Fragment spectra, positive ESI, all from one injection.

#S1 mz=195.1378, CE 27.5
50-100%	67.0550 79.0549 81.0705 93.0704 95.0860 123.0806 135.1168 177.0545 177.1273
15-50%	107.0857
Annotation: Losses from the precursor: H2O to 177.1273, C2H4O2 to 135.1168. Fragments with one fitting formula: 135.1168 C10H15+, 123.0806 C8H11O+, 107.0857 C8H11+, 95.0860 C7H11+, 93.0704 C7H9+.

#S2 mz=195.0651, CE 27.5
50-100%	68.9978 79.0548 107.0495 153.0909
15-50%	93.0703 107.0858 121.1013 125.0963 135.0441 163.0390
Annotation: C10H11O4+; most likely C10H10O4 as [M+H]+. No structure assigned. Confidence 0.82.
Peak assignments: 163.0390 C9H7O3+; 135.0441 C8H7O2+; 107.0858 C8H11+; 107.0495 C7H7O+; 93.0703 C7H9+; 79.0548 C6H7+; 68.9978 C3HO2+

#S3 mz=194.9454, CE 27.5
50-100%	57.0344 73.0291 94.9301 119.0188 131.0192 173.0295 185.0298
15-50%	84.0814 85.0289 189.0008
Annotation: Unknown.

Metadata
Species named by the depositors: Oenanthe javanica
Acquired on: Q Exactive
Project: Reference metabolome of Oenanthe javanica, several tissues, redundant spectra removed
